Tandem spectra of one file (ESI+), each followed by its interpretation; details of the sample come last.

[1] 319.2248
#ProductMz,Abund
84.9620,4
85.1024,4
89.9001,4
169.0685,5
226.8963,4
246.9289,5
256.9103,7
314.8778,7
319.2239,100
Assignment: The ion is C18H32NaO3+. Another ion of the same compound would help confirm this. RT = 111 s

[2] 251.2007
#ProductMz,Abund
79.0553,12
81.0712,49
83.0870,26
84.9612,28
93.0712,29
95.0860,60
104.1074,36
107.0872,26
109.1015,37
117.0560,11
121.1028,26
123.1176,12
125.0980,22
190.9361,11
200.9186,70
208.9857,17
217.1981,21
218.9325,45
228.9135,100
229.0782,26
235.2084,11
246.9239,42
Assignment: Fragments with one fitting formula: 123.1176 C9H15+, 121.1028 C9H13+, 109.1015 C8H13+, 95.0860 C7H11+, 93.0712 C7H9+, 83.0870 C6H11+, 81.0712 C6H9+, 79.0553 C6H7+. RT = 92 s

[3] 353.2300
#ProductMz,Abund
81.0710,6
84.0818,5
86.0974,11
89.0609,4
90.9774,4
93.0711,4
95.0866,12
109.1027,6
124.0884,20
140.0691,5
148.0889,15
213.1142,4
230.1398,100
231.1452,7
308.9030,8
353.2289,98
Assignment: Fragments with one fitting formula: 109.1027 C8H13+, 95.0866 C7H11+, 86.0974 C5H12N+, 84.0818 C5H10N+, 81.0710 C6H9+. RT = 225 s

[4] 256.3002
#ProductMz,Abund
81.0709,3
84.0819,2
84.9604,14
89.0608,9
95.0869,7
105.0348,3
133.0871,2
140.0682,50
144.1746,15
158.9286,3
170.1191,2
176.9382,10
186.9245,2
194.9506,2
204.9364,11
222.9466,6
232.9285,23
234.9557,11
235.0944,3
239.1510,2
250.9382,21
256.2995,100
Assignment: Ion formula probably C17H38N+. This spectrum alone may not be enough to confirm it. Some main peaks are unassigned, so the spectrum may be mixed. RT = 179 s

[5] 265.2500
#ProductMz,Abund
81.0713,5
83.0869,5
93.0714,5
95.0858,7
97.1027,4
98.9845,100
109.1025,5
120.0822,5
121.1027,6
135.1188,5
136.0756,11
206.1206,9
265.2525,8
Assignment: No annotation. RT = 227 s

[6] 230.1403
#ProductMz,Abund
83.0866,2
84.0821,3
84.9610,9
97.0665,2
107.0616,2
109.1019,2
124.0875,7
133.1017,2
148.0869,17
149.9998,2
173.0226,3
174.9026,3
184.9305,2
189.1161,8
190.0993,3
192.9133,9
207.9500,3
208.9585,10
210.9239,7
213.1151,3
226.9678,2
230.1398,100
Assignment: Ion formula probably C12H16N5+. This spectrum alone may not be enough to confirm it. RT = 183 s

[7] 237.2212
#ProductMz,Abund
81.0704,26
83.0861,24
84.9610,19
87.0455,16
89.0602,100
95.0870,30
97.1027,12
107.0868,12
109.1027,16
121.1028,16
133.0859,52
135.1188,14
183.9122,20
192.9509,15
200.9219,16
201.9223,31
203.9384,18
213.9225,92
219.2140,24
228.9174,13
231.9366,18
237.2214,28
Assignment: Ion formula probably C16H29O+. Some main peaks are unassigned, so the spectrum may be mixed. RT = 70 s

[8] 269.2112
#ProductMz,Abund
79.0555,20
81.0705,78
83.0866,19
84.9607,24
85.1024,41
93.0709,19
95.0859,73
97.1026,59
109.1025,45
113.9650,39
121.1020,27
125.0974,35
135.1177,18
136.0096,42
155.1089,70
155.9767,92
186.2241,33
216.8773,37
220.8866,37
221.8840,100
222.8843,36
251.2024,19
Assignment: Ion formula probably C16H29O3+. Some main peaks are unassigned, so the spectrum may be mixed. RT = 30 s

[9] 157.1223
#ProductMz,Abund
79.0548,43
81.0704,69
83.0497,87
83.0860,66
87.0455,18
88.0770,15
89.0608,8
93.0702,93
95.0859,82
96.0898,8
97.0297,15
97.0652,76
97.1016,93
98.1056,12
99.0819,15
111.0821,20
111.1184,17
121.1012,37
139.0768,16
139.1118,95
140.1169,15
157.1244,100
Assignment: Mass differences fit H2O to 139.1118, 2 H2O to 121.1012, C2H6O to 111.0821, C2H4O2 to 97.1016. Fragments with one fitting formula: 111.1184 C8H15+, 111.0821 C7H11O+, 99.0819 C6H11O+, 97.1016 C7H13+, 95.0859 C7H11+, 89.0608 C4H9O2+, 88.0770 C4H10NO+, 87.0455 C4H7O2+, 83.0860 C6H11+, 81.0704 C6H9+. RT = 10 s

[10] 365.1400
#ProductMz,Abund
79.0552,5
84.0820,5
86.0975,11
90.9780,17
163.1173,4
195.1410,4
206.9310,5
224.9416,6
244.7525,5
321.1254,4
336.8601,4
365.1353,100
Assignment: Fragments with one fitting formula: 86.0975 C5H12N+, 84.0820 C5H10N+, 79.0552 C6H7+. Commonly read as 86.0975 (leucine or isoleucine immonium), 84.0820 (lysine or pipecolate immonium), though other structures fit. RT = 219 s

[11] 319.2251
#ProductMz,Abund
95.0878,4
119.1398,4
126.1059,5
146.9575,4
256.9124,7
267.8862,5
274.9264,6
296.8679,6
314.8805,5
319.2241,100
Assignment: The ion is C18H32NaO3+. Another ion of the same compound would help confirm this. RT = 62 s

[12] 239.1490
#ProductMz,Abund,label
79.0551,4,
81.0710,9,C6H9+
83.0866,6,C6H11+
84.9602,17,
85.1023,4,C6H13+
89.0602,100,C4H9O2+
95.0860,17,C7H11+
97.1023,5,C7H13+
107.0869,4,
109.1027,10,C8H13+
121.1022,5,C9H13+
133.0859,44,C6H13O3+
134.0906,5,
176.9342,4,
177.1137,4,C8H17O4+
192.9507,4,
194.9435,61,
195.1245,5,C8H19O5+
216.0580,10,
217.9593,53,
234.9606,3,
239.1492,5,C10H23O6+ precursor
Assignment: [M+H]+ of C10H22O6; probably pentaethylene glycol, OCCOCCOCCOCCOCCO or a near isomer. Class: Organooxygen compounds. Confidence 0.79. RT = 138 s.
Possible structures for C10H22O6 [M+H]+ (probability): pentaethylene glycol, OCCOCCOCCOCCOCCO 37%; none of these 63%

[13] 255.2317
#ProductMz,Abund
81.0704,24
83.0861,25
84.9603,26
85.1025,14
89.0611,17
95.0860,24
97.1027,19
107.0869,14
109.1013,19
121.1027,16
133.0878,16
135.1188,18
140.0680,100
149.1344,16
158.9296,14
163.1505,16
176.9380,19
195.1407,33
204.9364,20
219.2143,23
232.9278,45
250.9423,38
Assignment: The ion is C16H31O2+. Some main peaks are unassigned, so the spectrum may be mixed. RT = 140 s

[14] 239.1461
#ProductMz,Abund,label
81.0710,12,C6H9+
83.0866,3,
84.9611,15,
85.1021,5,C6H13+
89.0602,100,C4H9O2+
90.0643,4,
93.0711,6,C7H9+
95.0508,3,
95.0871,19,C7H11+
105.0345,5,C7H5O+
107.0868,5,C8H11+
109.1026,7,C8H13+
119.0866,4,
123.0814,4,
133.0860,50,C6H13O3+
151.0975,3,
177.1144,4,
194.9431,29,
195.1245,5,C8H19O5+
216.0560,5,
217.9599,31,
234.9635,5,
Assignment: [M+H]+ of C10H22O6; probably pentaethylene glycol, OCCOCCOCCOCCOCCO or a near isomer. Confidence 0.78. RT = 198 s.
Possible structures for C10H22O6 [M+H]+ (probability): pentaethylene glycol, OCCOCCOCCOCCOCCO 37%; none of these 63%

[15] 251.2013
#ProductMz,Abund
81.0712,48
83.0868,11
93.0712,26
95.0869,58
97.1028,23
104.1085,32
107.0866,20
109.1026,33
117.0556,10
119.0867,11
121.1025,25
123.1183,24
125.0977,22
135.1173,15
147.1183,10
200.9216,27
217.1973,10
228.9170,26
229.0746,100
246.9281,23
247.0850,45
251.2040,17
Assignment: Fragments with one fitting formula: 147.1183 C11H15+, 135.1173 C10H15+, 125.0977 C8H13O+, 123.1183 C9H15+, 121.1025 C9H13+, 119.0867 C9H11+, 109.1026 C8H13+, 107.0866 C8H11+, 97.1028 C7H13+, 95.0869 C7H11+, 93.0712 C7H9+, 83.0868 C6H11+, 81.0712 C6H9+. RT = 178 s

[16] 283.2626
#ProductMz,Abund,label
81.0704,42,C6H9+
83.0861,48,C6H11+
85.1016,35,C6H13+
89.0602,75,
93.0713,27,C7H9+
95.0859,52,C7H11+
97.0662,27,C6H9O+
97.1026,48,C7H13+
98.9846,100,
107.0872,19,C8H11+
109.1029,31,
111.1181,18,C8H15+
121.1013,42,C9H13+
125.0973,20,C8H13O+
133.0861,40,
135.1186,40,
139.1134,19,C9H15O+
149.1346,22,
153.1288,17,C10H17O+
163.1499,20,
186.2241,21,
247.2416,33,C18H31+
Assignment: The ion is C18H35O2+. Confidence 1.00. RT = 221 s

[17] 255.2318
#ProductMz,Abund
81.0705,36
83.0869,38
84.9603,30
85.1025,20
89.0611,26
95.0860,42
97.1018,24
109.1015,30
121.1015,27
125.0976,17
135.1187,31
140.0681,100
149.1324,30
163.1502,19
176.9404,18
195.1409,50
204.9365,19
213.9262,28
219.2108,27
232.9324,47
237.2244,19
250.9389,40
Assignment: The ion is C16H31O2+. Some main peaks are unassigned, so the spectrum may be mixed. RT = 103 s

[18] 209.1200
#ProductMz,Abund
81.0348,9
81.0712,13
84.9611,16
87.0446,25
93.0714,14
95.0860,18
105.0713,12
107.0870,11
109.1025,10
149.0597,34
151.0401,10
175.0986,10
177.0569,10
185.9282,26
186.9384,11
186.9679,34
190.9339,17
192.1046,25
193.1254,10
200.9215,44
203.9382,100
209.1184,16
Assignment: Fragments with one fitting formula: 109.1025 C8H13+, 107.0870 C8H11+, 105.0713 C8H9+, 93.0714 C7H9+, 81.0712 C6H9+, 81.0348 C5H5O+. RT = 35 s

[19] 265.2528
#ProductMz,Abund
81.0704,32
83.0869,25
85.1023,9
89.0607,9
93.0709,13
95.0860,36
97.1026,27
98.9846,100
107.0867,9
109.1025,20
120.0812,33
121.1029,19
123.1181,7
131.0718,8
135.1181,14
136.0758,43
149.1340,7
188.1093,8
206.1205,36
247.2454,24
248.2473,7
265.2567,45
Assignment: Fragments with one fitting formula: 149.1340 C11H17+, 135.1181 C10H15+, 123.1181 C9H15+, 109.1025 C8H13+, 107.0867 C8H11+, 97.1026 C7H13+, 95.0860 C7H11+, 93.0709 C7H9+, 85.1023 C6H13+, 83.0869 C6H11+, 81.0704 C6H9+. RT = 180 s

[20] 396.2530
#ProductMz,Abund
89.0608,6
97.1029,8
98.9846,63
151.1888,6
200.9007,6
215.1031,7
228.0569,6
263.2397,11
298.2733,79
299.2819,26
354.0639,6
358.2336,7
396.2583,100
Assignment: Formula candidates: C18H39NO6P+ 0.13. Fragments with one fitting formula: 89.0608 C4H9O2+. RT = 183 s

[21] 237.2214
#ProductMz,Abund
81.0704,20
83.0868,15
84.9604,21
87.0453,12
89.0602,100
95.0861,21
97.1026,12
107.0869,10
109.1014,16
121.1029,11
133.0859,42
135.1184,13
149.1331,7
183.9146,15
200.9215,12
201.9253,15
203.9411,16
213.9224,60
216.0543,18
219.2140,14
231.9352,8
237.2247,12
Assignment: Ion formula probably C16H29O+. Some main peaks are unassigned, so the spectrum may be mixed. RT = 103 s

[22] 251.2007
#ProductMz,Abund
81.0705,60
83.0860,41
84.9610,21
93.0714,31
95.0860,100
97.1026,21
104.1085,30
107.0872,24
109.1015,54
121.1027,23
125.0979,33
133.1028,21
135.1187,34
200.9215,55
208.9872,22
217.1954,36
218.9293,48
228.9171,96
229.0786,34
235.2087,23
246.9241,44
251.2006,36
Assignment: Fragments with one fitting formula: 133.1028 C10H13+, 121.1027 C9H13+, 109.1015 C8H13+, 97.1026 C7H13+, 95.0860 C7H11+, 93.0714 C7H9+, 83.0860 C6H11+, 81.0705 C6H9+. RT = 58 s

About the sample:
MS platform: Q Exactive
Study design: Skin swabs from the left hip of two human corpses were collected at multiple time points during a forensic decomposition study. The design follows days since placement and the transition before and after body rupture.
Sample metadata: run type: blank
Project: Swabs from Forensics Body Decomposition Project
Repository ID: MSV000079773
